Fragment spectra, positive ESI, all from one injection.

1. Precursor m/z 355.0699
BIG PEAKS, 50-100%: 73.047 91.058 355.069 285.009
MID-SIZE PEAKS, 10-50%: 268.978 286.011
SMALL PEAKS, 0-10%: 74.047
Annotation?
Reads as siloxane background ion. RT = 0.1 min

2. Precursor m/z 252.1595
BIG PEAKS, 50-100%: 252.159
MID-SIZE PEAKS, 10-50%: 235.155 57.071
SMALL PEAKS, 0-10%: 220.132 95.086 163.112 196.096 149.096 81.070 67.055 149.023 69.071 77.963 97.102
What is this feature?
Likely 2,6-Di-tert-butyl-4-nitrophenol, CC(C)(C)c1cc([N+](=O)[O-])cc(C(C)(C)C)c1O (C14H21NO3, [M+H]+). Class: Benzene and substituted derivatives. RT = 0.1 min.
Candidates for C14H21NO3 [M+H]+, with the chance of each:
2,6-Di-tert-butyl-4-nitrophenol, CC(C)(C)c1cc([N+](=O)[O-])cc(C(C)(C)C)c1O (0.75)
3,5-ditert-butyl-4-nitrophenol, CC(C)(C)c1cc(O)cc(C(C)(C)C)c1[N+](=O)[O-] (0.03)
none of these (0.22)
Assigned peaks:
57.071 = C4H9+ from *C(C)(C)C
67.055 = C5H7+
69.071 = C5H9+
81.070 = C6H9+
95.086 = C7H11+
97.102 = C7H13+
149.096 = C10H13O+
163.112 = C11H15O+ (C3H7NO2 lost)
196.096 = C10H14NO3+ from *c1cc([N+](=O)[O-])cc(C(C)(C)C)c1O
252.159 = C14H22NO3+ (precursor)

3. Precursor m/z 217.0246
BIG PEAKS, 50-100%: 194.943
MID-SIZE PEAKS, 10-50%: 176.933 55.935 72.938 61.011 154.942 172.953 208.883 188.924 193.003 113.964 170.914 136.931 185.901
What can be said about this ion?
Reads as inorganic or metal-containing ion. RT = 0.2 min

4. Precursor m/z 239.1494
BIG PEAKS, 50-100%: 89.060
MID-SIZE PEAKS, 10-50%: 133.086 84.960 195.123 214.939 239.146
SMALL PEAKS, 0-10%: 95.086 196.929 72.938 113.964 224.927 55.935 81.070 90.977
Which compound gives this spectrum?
Tentatively pentaethylene glycol, OCCOCCOCCOCCOCCO or a related isomer (C10H22O6, [M+H]+). RT = 0.3 min.
Candidates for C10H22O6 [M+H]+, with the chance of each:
pentaethylene glycol, OCCOCCOCCOCCOCCO (0.43)
none of these (0.57)
Assigned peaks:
81.070 = C6H9+
89.060 = C4H9O2+
95.086 = C7H11+
133.086 = C6H13O3+
195.123 = C8H19O5+ (C2H4O lost)

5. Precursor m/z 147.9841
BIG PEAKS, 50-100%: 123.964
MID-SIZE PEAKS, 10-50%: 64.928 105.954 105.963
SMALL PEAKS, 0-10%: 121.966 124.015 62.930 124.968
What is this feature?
Reads as inorganic or metal-containing ion. RT = 0.3 min

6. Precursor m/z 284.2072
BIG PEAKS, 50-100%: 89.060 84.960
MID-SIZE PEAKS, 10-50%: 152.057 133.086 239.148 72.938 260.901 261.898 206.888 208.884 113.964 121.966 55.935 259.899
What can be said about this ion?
No confident formula. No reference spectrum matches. RT = 0.3 min

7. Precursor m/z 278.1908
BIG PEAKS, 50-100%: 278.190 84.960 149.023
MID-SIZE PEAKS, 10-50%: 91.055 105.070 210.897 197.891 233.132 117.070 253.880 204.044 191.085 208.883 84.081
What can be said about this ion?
The ion is C20H24N+. RT = 0.3 min

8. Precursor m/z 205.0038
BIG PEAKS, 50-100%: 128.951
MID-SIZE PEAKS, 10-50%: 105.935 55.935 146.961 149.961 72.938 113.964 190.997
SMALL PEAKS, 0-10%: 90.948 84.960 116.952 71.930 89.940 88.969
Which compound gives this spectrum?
Reads as inorganic or metal-containing ion. RT = 0.3 min

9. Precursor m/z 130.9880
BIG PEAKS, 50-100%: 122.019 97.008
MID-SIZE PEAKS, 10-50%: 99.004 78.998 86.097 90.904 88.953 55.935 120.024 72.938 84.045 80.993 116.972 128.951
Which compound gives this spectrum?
No confident formula. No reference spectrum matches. RT = 0.3 min

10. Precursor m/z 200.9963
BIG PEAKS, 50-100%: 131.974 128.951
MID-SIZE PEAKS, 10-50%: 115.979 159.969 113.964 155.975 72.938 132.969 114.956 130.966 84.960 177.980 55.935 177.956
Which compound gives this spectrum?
Reads as inorganic or metal-containing ion. RT = 0.3 min

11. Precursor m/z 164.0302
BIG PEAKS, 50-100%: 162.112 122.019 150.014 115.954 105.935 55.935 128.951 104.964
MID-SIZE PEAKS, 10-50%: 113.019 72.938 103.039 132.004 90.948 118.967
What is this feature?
Reads as inorganic or metal-containing ion. RT = 0.3 min

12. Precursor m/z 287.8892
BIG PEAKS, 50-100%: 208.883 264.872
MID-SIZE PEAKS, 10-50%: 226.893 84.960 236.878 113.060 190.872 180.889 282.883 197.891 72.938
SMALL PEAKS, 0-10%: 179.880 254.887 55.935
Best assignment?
Reads as inorganic or metal-containing ion. RT = 0.3 min

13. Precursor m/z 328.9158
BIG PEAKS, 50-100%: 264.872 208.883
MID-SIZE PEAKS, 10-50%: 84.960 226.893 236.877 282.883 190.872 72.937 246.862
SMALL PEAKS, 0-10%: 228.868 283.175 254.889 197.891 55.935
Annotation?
Reads as inorganic or metal-containing ion. RT = 0.3 min

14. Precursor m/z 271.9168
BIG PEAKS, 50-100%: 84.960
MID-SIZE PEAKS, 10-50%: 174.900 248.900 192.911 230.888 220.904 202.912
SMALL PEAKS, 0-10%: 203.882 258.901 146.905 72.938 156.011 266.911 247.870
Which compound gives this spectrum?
Reads as inorganic or metal-containing ion. RT = 0.3 min

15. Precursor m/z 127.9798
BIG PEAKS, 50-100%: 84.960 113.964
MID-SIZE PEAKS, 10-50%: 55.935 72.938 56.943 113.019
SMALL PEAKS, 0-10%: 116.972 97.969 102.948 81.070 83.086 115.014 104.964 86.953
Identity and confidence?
Reads as inorganic or metal-containing ion. RT = 0.3 min

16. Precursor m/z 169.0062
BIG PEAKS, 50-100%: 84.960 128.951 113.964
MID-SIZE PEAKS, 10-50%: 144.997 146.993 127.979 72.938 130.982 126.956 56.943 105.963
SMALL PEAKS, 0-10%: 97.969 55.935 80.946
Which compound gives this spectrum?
Reads as inorganic or metal-containing ion. RT = 0.3 min

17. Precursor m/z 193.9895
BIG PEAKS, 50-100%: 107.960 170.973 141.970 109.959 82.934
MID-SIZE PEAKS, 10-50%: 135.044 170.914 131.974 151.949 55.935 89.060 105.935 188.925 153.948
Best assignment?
Reads as inorganic or metal-containing ion. RT = 0.3 min

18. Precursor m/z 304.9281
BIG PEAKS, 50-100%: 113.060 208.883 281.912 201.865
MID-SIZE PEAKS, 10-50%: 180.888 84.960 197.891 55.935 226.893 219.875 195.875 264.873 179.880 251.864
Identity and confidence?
Reads as inorganic or metal-containing ion. RT = 0.3 min

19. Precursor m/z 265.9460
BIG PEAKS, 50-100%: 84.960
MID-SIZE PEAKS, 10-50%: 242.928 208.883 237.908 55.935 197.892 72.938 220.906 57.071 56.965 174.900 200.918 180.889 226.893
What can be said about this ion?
Reads as inorganic or metal-containing ion. RT = 0.3 min

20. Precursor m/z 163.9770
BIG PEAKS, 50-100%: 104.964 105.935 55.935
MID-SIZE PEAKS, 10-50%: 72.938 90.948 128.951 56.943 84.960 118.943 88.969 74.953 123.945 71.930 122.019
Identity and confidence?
Reads as inorganic or metal-containing ion. RT = 0.3 min

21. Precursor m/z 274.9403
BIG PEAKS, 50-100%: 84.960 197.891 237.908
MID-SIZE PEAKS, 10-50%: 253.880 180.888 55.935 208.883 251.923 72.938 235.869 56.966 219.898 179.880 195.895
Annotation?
Reads as inorganic or metal-containing ion. RT = 0.3 min

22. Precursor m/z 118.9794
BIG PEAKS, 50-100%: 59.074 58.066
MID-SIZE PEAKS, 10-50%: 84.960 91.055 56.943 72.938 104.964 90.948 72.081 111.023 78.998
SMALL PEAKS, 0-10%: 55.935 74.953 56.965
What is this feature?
Precursor loses C2H4 to 90.948, C2H6O to 72.938. No confident formula. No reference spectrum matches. RT = 0.4 min

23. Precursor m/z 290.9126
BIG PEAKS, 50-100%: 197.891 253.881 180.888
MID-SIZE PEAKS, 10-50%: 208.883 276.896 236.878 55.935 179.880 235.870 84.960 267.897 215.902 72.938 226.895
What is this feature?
Reads as inorganic or metal-containing ion. RT = 0.4 min

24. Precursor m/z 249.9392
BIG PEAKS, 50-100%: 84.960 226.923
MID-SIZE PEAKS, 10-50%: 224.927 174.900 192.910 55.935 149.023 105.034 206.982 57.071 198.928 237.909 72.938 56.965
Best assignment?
Reads as inorganic or metal-containing ion. RT = 0.4 min

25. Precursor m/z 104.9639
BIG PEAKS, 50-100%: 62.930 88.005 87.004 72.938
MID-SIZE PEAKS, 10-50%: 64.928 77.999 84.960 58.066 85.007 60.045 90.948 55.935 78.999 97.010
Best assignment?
Precursor loses CH4O to 72.938. No confident formula. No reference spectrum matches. RT = 0.4 min

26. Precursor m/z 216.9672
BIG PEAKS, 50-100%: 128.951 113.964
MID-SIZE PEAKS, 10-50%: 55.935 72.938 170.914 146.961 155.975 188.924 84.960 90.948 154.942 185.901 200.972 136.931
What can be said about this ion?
Reads as inorganic or metal-containing ion. RT = 0.4 min

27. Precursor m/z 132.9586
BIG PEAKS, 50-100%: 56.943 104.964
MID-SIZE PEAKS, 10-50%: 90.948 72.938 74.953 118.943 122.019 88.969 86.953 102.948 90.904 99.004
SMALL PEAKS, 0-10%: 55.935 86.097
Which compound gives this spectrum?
Reads as inorganic or metal-containing ion. RT = 0.4 min

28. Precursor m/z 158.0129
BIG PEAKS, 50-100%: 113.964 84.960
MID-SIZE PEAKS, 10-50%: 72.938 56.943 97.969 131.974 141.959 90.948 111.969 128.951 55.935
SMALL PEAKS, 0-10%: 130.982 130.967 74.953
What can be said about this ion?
Reads as inorganic or metal-containing ion. RT = 0.4 min

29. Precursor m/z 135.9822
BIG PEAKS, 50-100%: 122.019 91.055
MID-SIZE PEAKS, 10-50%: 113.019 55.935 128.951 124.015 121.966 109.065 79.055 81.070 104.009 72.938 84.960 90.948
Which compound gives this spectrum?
No confident formula. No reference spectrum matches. RT = 0.4 min

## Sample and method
MS platform: Q Exactive Plus
Run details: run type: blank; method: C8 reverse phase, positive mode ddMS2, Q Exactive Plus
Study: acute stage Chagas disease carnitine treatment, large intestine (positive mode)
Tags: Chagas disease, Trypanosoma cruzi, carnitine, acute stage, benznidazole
